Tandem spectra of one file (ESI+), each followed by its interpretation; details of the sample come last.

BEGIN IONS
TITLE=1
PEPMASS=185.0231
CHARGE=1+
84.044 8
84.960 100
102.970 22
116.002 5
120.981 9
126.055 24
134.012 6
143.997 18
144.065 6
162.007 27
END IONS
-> Probably not a sample metabolite as such: calcium adduct ion, CaC5H9N2O3+. Confidence 0.68. Elutes at 4.7 min.

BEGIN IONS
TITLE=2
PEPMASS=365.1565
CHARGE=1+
57.034 100 C3H5O+
59.050 34 C3H7O+
79.054 39 C6H7+
81.070 16 C6H9+
90.976 12
93.070 32 C7H9+
99.080 18 C6H11O+
115.075 14 C6H11O2+
121.065 55 C8H9O+
147.117 13 C11H15+
157.122 30 C9H17O2+
165.128 36 C11H17O+
225.150 17
225.185 22
247.130 23
307.115 65 C11H24KO7+ (C3H6O lost)
307.151 96
307.187 18
END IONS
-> Likely heptaethylene glycol, OCCOCCOCCOCCOCCOCCOCCO (C14H30O8, [M+K]+). Likely class: Organooxygen compounds. Another ion of the same compound would help confirm this. Confidence 0.79. Elutes at 4.7 min.

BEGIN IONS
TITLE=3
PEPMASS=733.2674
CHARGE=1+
73.029 68 C3H5O2+
81.070 18 C6H9+
87.044 38 C4H7O2+
89.060 100 C4H9O2+
93.070 17 C7H9+
105.070 8 C8H9+
133.086 54
133.101 8
143.106 14 C8H15O2+
145.101 7 C11H13+
177.112 18 C8H17O4+
193.049 17 C10H9O4+
213.148 33 C12H21O3+
215.030 11
229.144 53 C12H21O4+
237.076 14 C12H13O5+
243.158 17
733.267 43 C34H46NaO16+ (precursor)
END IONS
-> C34H46NaO16+; most likely C34H46O16 as [M+Na]+. No structure assigned. Another ion of the same compound would help confirm this. Confidence 0.73. Elutes at 4.7 min.

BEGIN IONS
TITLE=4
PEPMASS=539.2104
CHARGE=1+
73.029 24 C3H5O2+
79.054 14 C6H7+
81.070 14 C6H9+
87.044 36 C4H7O2+
89.060 100 C4H9O2+
91.054 12 C7H7+
93.070 13 C7H9+
117.069 12 C9H9+
119.085 12 C9H11+
133.086 50
157.101 33 C12H13+
177.112 13 C8H17O4+
217.122 19 C14H17O2+
239.166 14
299.124 12
419.166 12 C20H28NaO8+
479.184 21
539.210 72 C24H36NaO12+ (precursor)
END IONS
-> Ion formula probably C24H36NaO12+. Confidence 0.61. Elutes at 4.7 min.

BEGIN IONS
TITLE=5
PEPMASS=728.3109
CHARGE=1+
67.055 7 C5H7+
73.029 24 C3H5O2+
73.065 8 C4H9O+
79.054 7 C6H7+
87.044 25 C4H7O2+
89.060 100 C4H9O2+
93.070 10 C7H9+
95.086 9 C7H11+
102.067 8
105.070 8 C8H9+
131.086 10 C10H11+
133.086 53
177.113 16 C8H17O4+
193.049 14 C10H9O4+
351.200 12
385.092 62 C20H17O8+
429.118 16
447.349 7
END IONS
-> C34H50NO16+; most likely C34H46O16 as [M+NH4]+. No structure assigned. Confidence 0.78. Elutes at 4.7 min.

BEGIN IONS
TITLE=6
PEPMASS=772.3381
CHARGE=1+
73.029 4 C3H5O2+
81.034 5 C5H5O+
87.044 7 C4H7O2+
89.060 66 C4H9O2+
133.086 39
149.023 8 C8H5O3+
177.112 9 C8H17O4+
193.049 29 C10H9O4+
237.076 13 C12H13O5+
281.101 6
341.066 7 C18H13O7+
385.092 100 C20H17O8+
386.095 9
429.118 52
430.123 5
473.147 9
END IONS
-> Ion formula probably C36H54NO17+. Confidence 0.59. Elutes at 4.7 min.
Structure candidates for C36H50O17 [M+NH4]+, most likely first: O=C(OCCOCCOCCOCCO)c1ccc(C(=O)OCCOCCOC(=O)c2ccc(C(=O)OCCOCCOCCOCCO)cc2)cc1 (in silico) (0.10); not listed (0.90)

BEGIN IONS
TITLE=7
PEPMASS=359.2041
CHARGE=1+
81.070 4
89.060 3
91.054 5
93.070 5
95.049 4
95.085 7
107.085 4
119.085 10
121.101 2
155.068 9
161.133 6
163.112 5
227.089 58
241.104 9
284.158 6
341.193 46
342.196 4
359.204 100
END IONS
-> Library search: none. Ranked ion formulas (unconfirmed): C16H32NaO7+ 0.35; C22H31O2S+ 0.11. Precursor loses H2O to 341.193. Small ions: 163.112 C11H15O+, 161.133 C12H17+, 119.085 C9H11+, 107.085 C8H11+, 95.085 C7H11+, 95.049 C6H7O+, 93.070 C7H9+, 91.054 C7H7+, 81.070 C6H9+. Elutes at 4.7 min.

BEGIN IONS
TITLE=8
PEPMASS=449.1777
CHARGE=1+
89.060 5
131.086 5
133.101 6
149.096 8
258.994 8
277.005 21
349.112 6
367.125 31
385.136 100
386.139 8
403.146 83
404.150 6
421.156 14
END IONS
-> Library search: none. Formula: undetermined. Small ions: 149.096 C10H13O+, 131.086 C10H11+, 89.060 C4H9O2+. Elutes at 4.7 min.

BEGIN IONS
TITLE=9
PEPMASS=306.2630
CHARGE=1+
56.050 2 C3H6N+
57.070 2 C4H9+
58.066 4 C3H8N+
67.055 2 C5H7+
74.060 3 C3H8NO+
86.060 4 C4H8NO+
88.076 7 C4H10NO+
95.085 2 C7H11+
104.070 3 C4H10NO2+
109.101 3 C8H13+
132.102 2 C6H14NO2+
162.112 2 C7H16NO3+
166.107 4 C6H16NO4+
214.216 33 C13H28NO+ (C3H8O3 lost)
215.220 2
258.242 11 C15H32NO2+ (CH4O2 lost)
288.252 1 C16H34NO3+ (H2O lost)
306.263 100 C16H36NO4+ (precursor)
END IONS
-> Ion formula probably C16H36NO4+. Confidence 0.89. Elutes at 4.7 min.
Structure candidates for C16H35NO4 [M+H]+, most likely first: 3-[decyl(2,3-dihydroxypropyl)amino]propane-1,2-diol, CCCCCCCCCCN(CC(O)CO)CC(O)CO (0.09); CCCCCCCCCC[N+]([O-])(CCO)CCOCCO (in silico) (0.06); not listed (0.85)

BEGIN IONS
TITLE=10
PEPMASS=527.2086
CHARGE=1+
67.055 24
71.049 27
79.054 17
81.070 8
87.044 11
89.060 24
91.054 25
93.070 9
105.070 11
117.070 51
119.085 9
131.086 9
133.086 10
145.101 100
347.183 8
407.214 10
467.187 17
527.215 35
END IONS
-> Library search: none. Ranked ion formulas (unconfirmed): C20H35N2O14+ 0.43. Precursor loses C2H4O2 to 467.187. Small ions: 145.101 C11H13+, 131.086 C10H11+, 119.085 C9H11+, 117.070 C9H9+, 105.070 C8H9+, 93.070 C7H9+, 91.054 C7H7+, 89.060 C4H9O2+, 87.044 C4H7O2+, 81.070 C6H9+, 79.054 C6H7+, 71.049 C4H7O+, 67.055 C5H7+. Often a marker: 91.054 (benzyl or tropylium), 89.060 (polyethylene glycol unit); isomers are possible. Elutes at 4.7 min.

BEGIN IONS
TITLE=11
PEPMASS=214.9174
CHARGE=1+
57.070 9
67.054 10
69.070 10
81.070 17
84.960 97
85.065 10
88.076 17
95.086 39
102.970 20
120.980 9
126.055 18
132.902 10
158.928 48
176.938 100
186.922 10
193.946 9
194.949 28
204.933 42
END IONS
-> Reads as inorganic or metal-containing ion. Confidence 0.80. Elutes at 4.7 min.

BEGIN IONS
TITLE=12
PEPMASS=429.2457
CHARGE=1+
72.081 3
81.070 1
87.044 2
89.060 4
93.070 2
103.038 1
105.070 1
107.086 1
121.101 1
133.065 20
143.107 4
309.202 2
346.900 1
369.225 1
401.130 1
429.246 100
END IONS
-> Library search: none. Formula: undetermined. Small ions: 143.107 C8H15O2+, 105.070 C8H9+, 103.038 C4H7O3+, 93.070 C7H9+, 89.060 C4H9O2+, 87.044 C4H7O2+, 81.070 C6H9+, 72.081 C4H10N+. Often a marker: 89.060 (polyethylene glycol unit); isomers are possible. Elutes at 4.8 min.

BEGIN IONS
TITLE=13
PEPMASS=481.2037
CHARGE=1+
81.070 11 C6H9+
89.060 19 C4H9O2+
93.070 13 C7H9+
105.070 10 C8H9+
119.086 14 C9H11+
133.086 8
143.107 13 C8H15O2+
157.101 7 C12H13+
159.117 31 C12H15+
173.133 7 C13H17+
183.117 10 C14H15+
201.127 11 C14H17O+
219.137 16 C14H19O2+
241.120 11 C14H18NaO2+
301.141 17 C16H22NaO4+
361.163 32 C18H26NaO6+
421.183 63 C20H30NaO8+ (C2H4O2 lost)
481.204 100 C22H34NaO10+ (precursor)
END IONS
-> C22H34NaO10+; most likely C22H34O10 as [M+Na]+. No structure assigned. Confidence 0.83. Elutes at 4.8 min.

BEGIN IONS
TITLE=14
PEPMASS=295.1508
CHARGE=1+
69.070 7 C5H9+
71.049 3 C4H7O+
81.070 3 C6H9+
83.010 3 C2H4NaO2+
84.960 3
95.086 4 C7H11+
109.101 6 C8H13+
111.117 2 C8H15+
135.117 5 C10H15+
143.107 5 C8H15O2+
153.127 40 C10H17O+
154.130 3
175.110 5 C10H16NaO+
213.149 3 C12H21O3+ (C2H3NaO2 lost)
235.130 47 C12H20NaO3+ (C2H4O2 lost)
236.134 3
248.941 4
295.151 100 C14H24NaO5+ (precursor)
END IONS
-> C14H24NaO5+; most likely C14H24O5 as [M+Na]+. No structure assigned. Confidence 0.76. Elutes at 4.8 min.

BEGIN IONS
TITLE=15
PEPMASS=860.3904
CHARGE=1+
79.054 12 C6H7+
81.034 22 C5H5O+
81.070 8 C6H9+
83.049 13 C5H7O+
87.044 16 C4H7O2+
89.060 100 C4H9O2+
91.054 8 C7H7+
93.070 8 C7H9+
131.085 12 C10H11+
133.086 58
149.024 8 C8H5O3+
177.112 11 C8H17O4+
193.050 30 C10H9O4+
237.076 15 C12H13O5+
385.092 93 C20H17O8+
429.118 46 C22H21O9+
430.120 8
473.143 16 C24H25O10+
END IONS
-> C40H62NO19+; most likely C40H58O19 as [M+NH4]+. No structure assigned. Confidence 0.80. Elutes at 4.8 min.

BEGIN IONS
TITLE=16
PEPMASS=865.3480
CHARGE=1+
67.055 29 C5H7+
73.029 27 C3H5O2+
79.054 63 C6H7+
81.034 100 C5H5O+
81.070 24 C6H9+
83.049 44 C5H7O+
87.044 30 C4H7O2+
89.060 66 C4H9O2+
91.054 38 C7H7+
93.070 33 C7H9+
95.049 35 C6H7O+
95.085 36 C7H11+
105.070 41 C8H9+
107.086 24 C8H11+
117.070 29 C9H9+
119.086 30 C9H11+
131.086 38 C10H11+
133.086 46
END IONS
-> C40H58NaO19+; most likely C40H58O19 as [M+Na]+. No structure assigned. Another ion of the same compound would help confirm this. Confidence 0.72. Elutes at 4.8 min.

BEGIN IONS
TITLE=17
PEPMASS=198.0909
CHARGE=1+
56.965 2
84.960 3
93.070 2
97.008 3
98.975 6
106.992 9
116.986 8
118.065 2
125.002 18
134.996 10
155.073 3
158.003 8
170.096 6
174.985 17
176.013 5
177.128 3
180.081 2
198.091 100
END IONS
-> Probably not a sample metabolite as such: calcium adduct ion, CaC7H16N3O+. Confidence 0.51. Elutes at 4.8 min.

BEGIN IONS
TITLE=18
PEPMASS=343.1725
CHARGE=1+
87.044 1 C4H7O2+
89.060 20 C4H9O2+
93.070 2 C7H9+
107.085 2 C8H11+
121.101 2 C9H13+
133.086 13
134.996 1
163.148 2 C12H19+
177.112 4 C8H17O4+
327.201 5
343.173 100 C15H28NaO7+ (precursor)
END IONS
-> Ion formula probably C15H28NaO7+. Another ion of the same compound would help confirm this. Confidence 0.82. Elutes at 4.8 min.

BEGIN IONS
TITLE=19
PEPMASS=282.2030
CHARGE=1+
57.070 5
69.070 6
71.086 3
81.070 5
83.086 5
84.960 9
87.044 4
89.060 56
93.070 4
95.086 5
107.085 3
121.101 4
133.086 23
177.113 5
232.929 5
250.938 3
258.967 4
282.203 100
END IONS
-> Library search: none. Formula: undetermined. Small ions: 89.060 C4H9O2+, 87.044 C4H7O2+, 83.086 C6H11+, 81.070 C6H9+, 71.086 C5H11+, 69.070 C5H9+, 57.070 C4H9+. Often a marker: 89.060 (polyethylene glycol unit); isomers are possible. Elutes at 4.8 min.

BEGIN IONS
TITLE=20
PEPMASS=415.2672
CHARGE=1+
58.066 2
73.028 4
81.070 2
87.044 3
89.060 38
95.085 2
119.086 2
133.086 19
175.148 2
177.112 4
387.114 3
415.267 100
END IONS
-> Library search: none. Formula: undetermined. Small ions: 119.086 C9H11+, 89.060 C4H9O2+, 87.044 C4H7O2+, 73.028 C3H5O2+. Often a marker: 89.060 (polyethylene glycol unit); isomers are possible. Elutes at 4.8 min.

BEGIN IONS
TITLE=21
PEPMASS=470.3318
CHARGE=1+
57.034 6 C3H5O+
59.050 100 C3H7O+
87.044 27 C4H7O2+
89.060 4 C4H9O2+
117.091 36 C6H13O2+
157.122 7 C9H17O2+
175.133 11 C9H19O3+
233.175 4 C12H25O4+
END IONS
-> Ion formula probably C22H48NO9+. Confidence 0.72. Elutes at 4.8 min.

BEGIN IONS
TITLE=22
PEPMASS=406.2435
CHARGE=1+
67.054 17 C5H7+
79.054 20 C6H7+
81.070 27 C6H9+
89.060 31 C4H9O2+
93.070 29 C7H9+
95.086 23 C7H11+
105.070 23 C8H9+
109.101 28 C8H13+
119.085 26 C9H11+
121.101 73 C9H13+
133.101 23
135.116 34 C10H15+
148.926 53
161.132 100 C12H17+
179.143 39 C12H19O+
191.179 17 C14H23+
239.164 53 C14H23O3+
299.184 21 C16H27O5+
END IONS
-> C19H36NO8+; most likely C19H32O8 as [M+NH4]+. No structure assigned. A better scan would help confirm this. Confidence 0.92. Elutes at 4.8 min.

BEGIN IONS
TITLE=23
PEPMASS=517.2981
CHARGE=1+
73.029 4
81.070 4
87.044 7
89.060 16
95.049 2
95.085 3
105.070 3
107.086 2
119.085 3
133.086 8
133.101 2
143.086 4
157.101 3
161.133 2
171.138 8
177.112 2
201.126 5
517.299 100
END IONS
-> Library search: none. Formula: undetermined. Small ions: 171.138 C10H19O2+, 157.101 C12H13+, 143.086 C11H11+, 119.085 C9H11+, 107.086 C8H11+, 105.070 C8H9+, 95.085 C7H11+, 95.049 C6H7O+, 89.060 C4H9O2+, 87.044 C4H7O2+, 81.070 C6H9+, 73.029 C3H5O2+. Often a marker: 89.060 (polyethylene glycol unit); isomers are possible. Elutes at 4.8 min.

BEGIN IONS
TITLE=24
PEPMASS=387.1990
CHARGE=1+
79.054 3 C6H7+
87.044 3 C4H7O2+
89.060 17 C4H9O2+
93.070 3 C7H9+
95.085 3 C7H11+
119.085 3 C9H11+
121.101 4 C9H13+
133.086 11
147.117 9 C11H15+
161.132 5 C12H17+
177.112 3 C8H17O4+
232.927 2
318.904 4
336.916 4
346.900 7
364.910 6
371.227 3
387.198 100 C17H32NaO8+ (precursor)
END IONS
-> Ion formula probably C17H32NaO8+. Another ion of the same compound would help confirm this. Confidence 0.75. Elutes at 4.8 min.

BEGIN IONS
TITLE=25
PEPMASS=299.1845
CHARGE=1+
67.054 9 C5H7+
79.054 25 C6H7+
81.070 26 C6H9+
89.060 12 C4H9O2+
93.070 37 C7H9+
95.085 20 C7H11+
105.070 38 C8H9+
107.085 13 C8H11+
109.101 16 C8H13+
119.085 29 C9H11+
121.101 100 C9H13+
123.080 17 C8H11O+
125.096 17 C8H13O+
133.101 35
135.117 11 C10H15+
161.132 83 C12H17+
179.143 22 C12H19O+
239.164 8 C14H23O3+ (C2H4O2 lost)
END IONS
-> C16H27O5+; most likely C16H26O5 as [M+H]+. No structure assigned. Confidence 0.75. Elutes at 4.8 min.

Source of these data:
Organism: Homo sapiens
MS platform: Q Exactive
Study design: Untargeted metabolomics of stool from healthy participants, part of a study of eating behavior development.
This injection: material: stool; extract: ethanol-water (9:1); method: C18 RP-UHPLC, Q Exactive, positive mode; clinical group: healthy
Project: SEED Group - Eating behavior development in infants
